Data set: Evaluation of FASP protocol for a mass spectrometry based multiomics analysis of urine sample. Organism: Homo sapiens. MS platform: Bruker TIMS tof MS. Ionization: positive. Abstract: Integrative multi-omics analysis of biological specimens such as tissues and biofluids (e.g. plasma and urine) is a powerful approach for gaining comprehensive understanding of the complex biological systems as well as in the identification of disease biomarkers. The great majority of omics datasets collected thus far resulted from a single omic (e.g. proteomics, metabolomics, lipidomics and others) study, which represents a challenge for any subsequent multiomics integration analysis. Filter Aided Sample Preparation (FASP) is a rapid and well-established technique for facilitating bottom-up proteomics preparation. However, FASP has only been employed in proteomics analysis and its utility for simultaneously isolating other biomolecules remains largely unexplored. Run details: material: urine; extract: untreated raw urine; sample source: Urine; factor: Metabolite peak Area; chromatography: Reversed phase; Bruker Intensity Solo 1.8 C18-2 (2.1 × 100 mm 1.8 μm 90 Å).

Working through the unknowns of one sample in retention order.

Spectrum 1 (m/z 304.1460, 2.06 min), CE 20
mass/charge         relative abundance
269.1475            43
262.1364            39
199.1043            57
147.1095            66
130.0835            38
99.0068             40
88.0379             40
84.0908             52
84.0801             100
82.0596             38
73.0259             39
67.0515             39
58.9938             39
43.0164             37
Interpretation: Ion formula probably C12H22N3O6+. This scan alone may not settle the call.

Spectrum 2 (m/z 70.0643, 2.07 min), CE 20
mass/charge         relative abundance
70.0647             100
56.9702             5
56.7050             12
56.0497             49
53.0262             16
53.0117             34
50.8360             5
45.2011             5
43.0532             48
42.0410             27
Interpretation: The ion is C4H8N+. This scan alone may not settle the call.

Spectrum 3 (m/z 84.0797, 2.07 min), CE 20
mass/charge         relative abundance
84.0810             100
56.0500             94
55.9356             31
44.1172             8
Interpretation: The ion is C5H10N+. This scan alone may not settle the call. Estimated probability 0.98.
Fragment ions: 84.0810: C5H10N+ precursor; 56.0500: C3H6N+ (C2H4 lost)

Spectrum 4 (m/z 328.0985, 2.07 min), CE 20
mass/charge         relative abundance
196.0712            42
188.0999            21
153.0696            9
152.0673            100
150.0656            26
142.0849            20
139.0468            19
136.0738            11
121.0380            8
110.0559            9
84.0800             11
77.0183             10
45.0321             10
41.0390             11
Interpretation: [M+H]+ of C14H17NO8; a weak lead is Acetaminophen glucuronide, CC(=O)Nc1ccc(OC2OC(C(=O)O)C(O)C(O)C2O)cc1 or something close to it. Estimated probability 0.53.
Structure candidates for C14H17NO8 [M+H]+, most likely first: Acetaminophen glucuronide, CC(=O)Nc1ccc(OC2OC(C(=O)O)C(O)C(O)C2O)cc1 0.53; something else 0.47
Fragment ions: 142.0849: C7H12NO2+ (C7H6O6 lost); 136.0738: C8H10NO+ (C6H8O7 lost); 84.0800: C5H10N+; 45.0321: C2H5O+; 41.0390: C3H5+

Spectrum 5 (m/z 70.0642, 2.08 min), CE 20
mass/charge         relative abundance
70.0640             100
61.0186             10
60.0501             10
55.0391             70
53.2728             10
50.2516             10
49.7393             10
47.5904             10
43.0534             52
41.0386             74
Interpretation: Ion formula probably C4H8N+. This scan alone may not settle the call.

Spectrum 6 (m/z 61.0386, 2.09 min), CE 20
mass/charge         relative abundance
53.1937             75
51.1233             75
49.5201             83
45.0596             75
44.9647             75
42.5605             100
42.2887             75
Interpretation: Ion formula probably CH5N2O+. This scan alone may not settle the call. Much of the strong signal is not assigned to this ion.

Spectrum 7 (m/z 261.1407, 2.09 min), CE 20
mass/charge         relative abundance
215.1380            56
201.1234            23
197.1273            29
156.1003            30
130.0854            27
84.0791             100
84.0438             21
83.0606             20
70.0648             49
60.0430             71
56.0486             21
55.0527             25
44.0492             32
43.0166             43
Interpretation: Ion C11H21N2O5+, likely [M+H]+ of C11H20N2O5; structure open. Class: Carboxylic acids and derivatives. This scan alone may not settle the call. Estimated probability 0.88.
Structure candidates for C11H20N2O5 [M+H]+, most likely first: CC(=O)NC(CCCCNC(C)C(=O)O)C(=O)O 0.12; something else 0.88
Fragment ions: 215.1380: C10H19N2O3+ (CH2O2 lost); 201.1234: C9H17N2O3+ (C2H4O2 lost); 197.1273: C10H17N2O2+ (CH2O2 + H2O lost); 156.1003: C8H14NO2+ (C3H7NO3 lost); 130.0854: C6H12NO2+ (C5H9NO3 lost); 84.0791: C5H10N+ (C6H11NO5 lost); 84.0438: C4H6NO+ (C7H15NO4 lost); 83.0606: C4H7N2+ (C7H14O5 lost); 70.0648: C4H8N+ (C7H13NO5 lost); 60.0430: C2H6NO+; 56.0486: C3H6N+; 55.0527: C4H7+; 44.0492: C2H6N+; 43.0166: C2H3O+

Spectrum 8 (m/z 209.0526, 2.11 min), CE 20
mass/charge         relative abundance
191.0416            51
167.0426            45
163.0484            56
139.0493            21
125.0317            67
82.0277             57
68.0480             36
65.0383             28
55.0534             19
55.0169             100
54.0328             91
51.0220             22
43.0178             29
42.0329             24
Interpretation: Ion C9H9N2O4+, likely [M+H]+ of C9H8N2O4; structure open. This scan alone may not settle the call. Estimated probability 0.85.
Fragment ions: 167.0426: C7H7N2O3+ (C2H2O lost); 163.0484: C8H7N2O2+ (CH2O2 lost); 139.0493: C6H7N2O2+ (C3H2O2 lost); 82.0277: C4H4NO+ (C5H5NO3 lost); 68.0480: C4H6N+ (C5H3NO4 lost); 65.0383: C5H5+ (C4H4N2O4 lost); 55.0169: C3H3O+ (C6H6N2O3 lost); 54.0328: C3H4N+ (C6H5NO4 lost); 51.0220: C4H3+ (C5H6N2O4 lost); 43.0178: C2H3O+ (C7H6N2O3 lost); 42.0329: C2H4N+ (C7H5NO4 lost)

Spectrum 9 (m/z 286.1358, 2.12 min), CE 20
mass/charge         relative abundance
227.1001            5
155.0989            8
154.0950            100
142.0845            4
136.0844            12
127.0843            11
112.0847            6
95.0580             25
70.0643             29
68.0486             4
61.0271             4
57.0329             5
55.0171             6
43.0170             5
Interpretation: Ion C12H20N3O5+, likely [M+H]+ of C12H19N3O5; structure open. Estimated probability 0.78.
Structure candidates for C12H19N3O5 [M+H]+, most likely first: CC(=O)NCCc1cn(C2OC(CO)C(O)C2O)cn1 (in silico) 0.17; something else 0.83
Fragment ions: 227.1001: C10H15N2O4+ (C2H5NO lost); 154.0950: C7H12N3O+ (C5H8O4 lost); 136.0844: C7H10N3+ (C5H10O5 lost); 127.0843: C6H11N2O+ (C6H9NO4 lost); 112.0847: C5H10N3+ (C7H10O5 lost); 95.0580: C5H7N2+ (C7H13NO5 lost); 70.0643: C4H8N+; 57.0329: C3H5O+; 55.0171: C3H3O+; 43.0170: C2H3O+

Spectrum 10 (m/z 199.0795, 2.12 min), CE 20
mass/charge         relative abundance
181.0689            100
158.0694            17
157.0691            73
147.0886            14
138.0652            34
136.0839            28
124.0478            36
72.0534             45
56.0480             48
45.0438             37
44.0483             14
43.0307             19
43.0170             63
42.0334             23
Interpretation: The ion is C7H11N4O3+. This scan alone may not settle the call. Estimated probability 0.97.
Fragment ions: 138.0652: C6H8N3O+ (CH3NO2 lost); 56.0480: C3H6N+ (C4H5N3O3 lost); 44.0483: C2H6N+ (C5H5N3O3 lost); 43.0170: C2H3O+ (C5H8N4O2 lost); 42.0334: C2H4N+ (C5H7N3O3 lost)

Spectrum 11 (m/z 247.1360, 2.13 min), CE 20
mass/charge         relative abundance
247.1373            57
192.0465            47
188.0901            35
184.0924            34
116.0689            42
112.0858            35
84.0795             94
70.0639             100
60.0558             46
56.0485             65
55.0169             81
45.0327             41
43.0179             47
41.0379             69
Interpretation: Small ions: 116.0689 C5H10NO2+, 84.0795 C5H10N+, 70.0639 C4H8N+, 55.0169 C3H3O+, 45.0327 C2H5O+, 43.0179 C2H3O+, 41.0379 C3H5+. No formula scored well. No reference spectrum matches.

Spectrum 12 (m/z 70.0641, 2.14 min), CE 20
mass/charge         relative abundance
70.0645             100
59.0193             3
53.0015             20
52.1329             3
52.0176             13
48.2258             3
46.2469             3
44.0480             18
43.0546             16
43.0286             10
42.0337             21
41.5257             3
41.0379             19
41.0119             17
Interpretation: The ion is C4H8N+. This scan alone may not settle the call.

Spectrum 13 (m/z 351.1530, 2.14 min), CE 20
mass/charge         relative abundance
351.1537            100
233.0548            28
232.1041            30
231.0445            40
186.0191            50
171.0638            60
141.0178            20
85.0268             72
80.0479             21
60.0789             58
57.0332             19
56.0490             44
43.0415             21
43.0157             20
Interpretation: Small ions: 60.0789 C3H10N+, 57.0332 C3H5O+, 56.0490 C3H6N+, 43.0157 C2H3O+. No formula scored well. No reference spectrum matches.

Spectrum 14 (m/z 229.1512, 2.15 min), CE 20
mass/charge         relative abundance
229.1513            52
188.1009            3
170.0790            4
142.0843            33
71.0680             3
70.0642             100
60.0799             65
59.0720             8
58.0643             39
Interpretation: Ion formula probably C11H21N2O3+. Estimated probability 0.65.
Fragment ions: 229.1513: C11H21N2O3+ precursor; 142.0843: C7H12NO2+ (C4H9NO lost); 70.0642: C4H8N+ (C7H13NO3 lost); 60.0799: C3H10N+ (C8H11NO3 lost); 58.0643: C3H8N+ (C8H13NO3 lost)

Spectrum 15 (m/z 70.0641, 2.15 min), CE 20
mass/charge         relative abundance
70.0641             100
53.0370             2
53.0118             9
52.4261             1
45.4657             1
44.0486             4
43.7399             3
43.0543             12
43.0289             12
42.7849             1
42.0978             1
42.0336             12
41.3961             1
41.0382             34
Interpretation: Tentatively Butyronitrile, CCCC#N (C4H7N, [M+H]+). Class: Organonitrogen compounds. This scan alone may not settle the call. Estimated probability 0.50.
Structure candidates for C4H7N [M+H]+, most likely first: Butyronitrile, CCCC#N 0.50; 1-Pyrroline, C1=NCCC1 0.07; 2-methylcyclopropan-1-imine, CC1CC1=N 0.03; something else 0.40
Fragment ions: 70.0641: C4H8N+ precursor; 53.0370: C4H5+ (NH3 lost); 44.0486: C2H6N+ (C2H2 lost); 43.0543: C3H7+ (HCN lost); 42.0336: C2H4N+ (C2H4 lost); 41.0382: C3H5+ (CH3N lost)

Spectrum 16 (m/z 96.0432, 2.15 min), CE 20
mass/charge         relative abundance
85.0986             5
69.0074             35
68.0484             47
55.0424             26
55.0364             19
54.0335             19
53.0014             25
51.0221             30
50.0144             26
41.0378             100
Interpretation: Ion C5H6NO+, likely [M+H]+ of C5H5NO; structure open. Estimated probability 0.79.
Fragment ions: 68.0484: C4H6N+ (CO lost); 54.0335: C3H4N+ (C2H2O lost); 53.0014: C3HO+ (C2H5N lost); 51.0221: C4H3+ (CH3NO lost); 41.0378: C3H5+ (C2HNO lost)

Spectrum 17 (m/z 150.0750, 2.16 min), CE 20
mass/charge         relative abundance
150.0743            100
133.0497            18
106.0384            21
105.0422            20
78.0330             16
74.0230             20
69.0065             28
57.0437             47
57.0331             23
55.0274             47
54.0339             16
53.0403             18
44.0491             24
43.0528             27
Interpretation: Precursor loses NH3 to 133.0497. Small ions: 74.0230 C2H4NO2+, 57.0437 C2H5N2+, 57.0331 C3H5O+, 55.0274 C2H3N2+, 44.0491 C2H6N+, 43.0528 C3H7+. No formula scored well. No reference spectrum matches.

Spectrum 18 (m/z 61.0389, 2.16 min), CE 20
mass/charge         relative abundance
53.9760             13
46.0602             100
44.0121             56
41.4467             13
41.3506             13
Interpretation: Ion formula probably CH5N2O+. Much of the strong signal is not assigned to this ion.

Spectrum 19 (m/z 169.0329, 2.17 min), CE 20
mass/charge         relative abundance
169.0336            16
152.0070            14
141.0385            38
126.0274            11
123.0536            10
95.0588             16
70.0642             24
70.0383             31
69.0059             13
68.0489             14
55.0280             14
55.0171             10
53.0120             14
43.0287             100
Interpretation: [M+H]+ of C5H4N4O3, probably Uric acid, O=c1[nH]c(=O)c2[nH]c(O)nc2[nH]1. This scan alone may not settle the call. Estimated probability 0.81.
Structure candidates for C5H4N4O3 [M+H]+, most likely first: Uric acid, O=c1[nH]c(=O)c2[nH]c(O)nc2[nH]1 0.81; something else 0.19
Fragment ions: 169.0336: C5H5N4O3+ precursor; 141.0385: C4H5N4O2+ (CO lost); 126.0274: C4H4N3O2+ (HNCO lost); 55.0280: C2H3N2+ (C3H2N2O3 lost); 55.0171: C3H3O+ (C2H2N4O2 lost); 53.0120: C2HN2+ (C3H4N2O3 lost)

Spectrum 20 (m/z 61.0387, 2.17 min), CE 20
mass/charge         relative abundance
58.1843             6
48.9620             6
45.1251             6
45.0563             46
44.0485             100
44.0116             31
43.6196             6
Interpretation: Ion formula probably CH5N2O+. This scan alone may not settle the call. Much of the strong signal is not assigned to this ion.

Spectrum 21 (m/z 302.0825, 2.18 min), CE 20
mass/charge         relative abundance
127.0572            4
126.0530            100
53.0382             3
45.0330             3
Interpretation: Ion formula probably C12H16NO8+. Estimated probability 0.82.
Fragment ions: 126.0530: C6H8NO2+ (C6H8O6 lost)

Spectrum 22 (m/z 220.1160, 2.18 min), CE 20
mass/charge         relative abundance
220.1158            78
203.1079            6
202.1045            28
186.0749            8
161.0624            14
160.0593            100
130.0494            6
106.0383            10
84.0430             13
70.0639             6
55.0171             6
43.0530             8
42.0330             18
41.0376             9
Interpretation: [M+H]+ of C10H13N5O; a weak lead is Zeatin, CC(=CCNc1nc[nH]c2ncnc1-2)CO or something close to it. Estimated probability 0.51.
Structure candidates for C10H13N5O [M+H]+, most likely first: Zeatin, CC(=CCNc1nc[nH]c2ncnc1-2)CO 0.45; 1-(6-amino-7H-purin-2-yl)-3-methylbut-2-en-1-ol, CC(C)=CC(O)c1nc(N)c2[nH]cnc2n1 0.10; C=C(C)C(O)CNc1ncnc2nc[nH]c12 (in silico) 0.04; CC(C)C1Nc2c3ncnc-3ncn2C1O (in silico) 0.03; something else 0.38
Fragment ions: 220.1158: C10H14N5O+ precursor; 186.0749: C9H8N5+ (CH6O lost); 160.0593: C7H6N5+ (C3H8O lost); 106.0383: C5H4N3+ (C5H10N2O lost); 84.0430: C4H6NO+ (C6H8N4 lost); 70.0639: C4H8N+ (C6H6N4O lost); 55.0171: C3H3O+ (C7H11N5 lost); 43.0530: C3H7+ (C7H7N5O lost); 42.0330: C2H4N+ (C8H10N4O lost); 41.0376: C3H5+ (C7H9N5O lost)

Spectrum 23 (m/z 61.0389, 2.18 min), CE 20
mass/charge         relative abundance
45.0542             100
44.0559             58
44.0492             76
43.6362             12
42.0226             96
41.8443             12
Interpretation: Ion formula probably CH5N2O+. Much of the strong signal is not assigned to this ion.

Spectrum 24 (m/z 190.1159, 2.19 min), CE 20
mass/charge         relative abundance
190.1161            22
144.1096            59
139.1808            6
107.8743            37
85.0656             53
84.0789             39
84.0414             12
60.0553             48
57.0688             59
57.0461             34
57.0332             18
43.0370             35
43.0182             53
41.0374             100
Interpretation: Ion formula probably C7H16N3O3+. This scan alone may not settle the call. Estimated probability 0.83.
Fragment ions: 190.1161: C7H16N3O3+ precursor; 85.0656: C5H9O+ (C2H7N3O2 lost); 84.0789: C5H10N+ (C2H6N2O3 lost); 57.0688: C4H9+ (C3H7N3O3 lost); 57.0461: C2H5N2+ (C5H11NO3 lost); 57.0332: C3H5O+ (C4H11N3O2 lost); 43.0182: C2H3O+ (C5H13N3O2 lost); 41.0374: C3H5+ (C4H11N3O3 lost)

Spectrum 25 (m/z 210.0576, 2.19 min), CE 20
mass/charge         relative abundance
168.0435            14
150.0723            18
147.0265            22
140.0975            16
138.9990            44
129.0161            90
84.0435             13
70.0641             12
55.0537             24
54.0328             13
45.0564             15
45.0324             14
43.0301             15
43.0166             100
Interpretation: [M+NH4]+ of C6H8O7, probably Citric acid, O=C(O)CC(O)(CC(=O)O)C(=O)O. This scan alone may not settle the call. Estimated probability 0.86.
Structure candidates for C6H8O7 [M+NH4]+, most likely first: Citric acid, O=C(O)CC(O)(CC(=O)O)C(=O)O 0.86; something else 0.14
Fragment ions: 147.0265: C5H7O5+ (CH5NO2 lost); 129.0161: C5H5O4+ (CH7NO3 lost); 55.0537: C4H7+ (C2H5NO7 lost); 45.0324: C2H5O+ (C4H7NO6 lost); 43.0166: C2H3O+ (C4H9NO6 lost)

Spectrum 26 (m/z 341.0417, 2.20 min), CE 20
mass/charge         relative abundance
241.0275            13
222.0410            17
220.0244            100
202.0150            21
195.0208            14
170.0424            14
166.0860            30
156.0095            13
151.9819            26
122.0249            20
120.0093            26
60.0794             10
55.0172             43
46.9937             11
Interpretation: Ion formula probably C10H17N2O7S2+. This scan alone may not settle the call. Estimated probability 0.79.
Structure candidates for C10H16N2O7S2 [M+H]+, most likely first: NC(CSSC(C(=O)CCC(=O)O)C(N)C(=O)O)C(=O)O 0.28; something else 0.72
Fragment ions: 220.0244: C7H10NO5S+ (C3H7NO2S lost); 202.0150: C7H8NO4S+ (C3H9NO3S lost); 195.0208: C8H7N2O2S+ (C2H10O5S lost); 170.0424: C7H8NO4+ (C3H9NO3S2 lost); 166.0860: C9H12NO2+ (CH5NO5S2 lost); 156.0095: C6H6NO2S+ (C4H11NO5S lost); 120.0093: C3H6NO2S+; 60.0794: C3H10N+; 55.0172: C3H3O+; 46.9937: CH3S+

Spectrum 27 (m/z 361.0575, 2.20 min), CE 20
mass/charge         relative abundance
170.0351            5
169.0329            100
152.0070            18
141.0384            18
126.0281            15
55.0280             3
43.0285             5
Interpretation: Formula candidates: C15H13N4O5S+ (100% of fragment height). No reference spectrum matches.

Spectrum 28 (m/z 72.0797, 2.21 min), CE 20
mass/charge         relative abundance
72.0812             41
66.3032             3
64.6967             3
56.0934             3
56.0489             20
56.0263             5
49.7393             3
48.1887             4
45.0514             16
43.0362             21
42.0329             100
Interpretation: Ion formula probably C4H10N+. Estimated probability 0.60.
Structure candidates for C4H9N [M+H]+, most likely first: Pyrrolidine, C1CCNC1 0.32; something else 0.68
Fragment ions: 72.0812: C4H10N+ precursor; 56.0489: C3H6N+ (CH4 lost); 42.0329: C2H4N+ (C2H6 lost)

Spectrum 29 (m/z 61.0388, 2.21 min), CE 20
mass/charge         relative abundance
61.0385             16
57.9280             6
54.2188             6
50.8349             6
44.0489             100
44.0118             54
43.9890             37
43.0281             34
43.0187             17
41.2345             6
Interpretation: The ion is CH5N2O+. Much of the strong signal is not assigned to this ion.
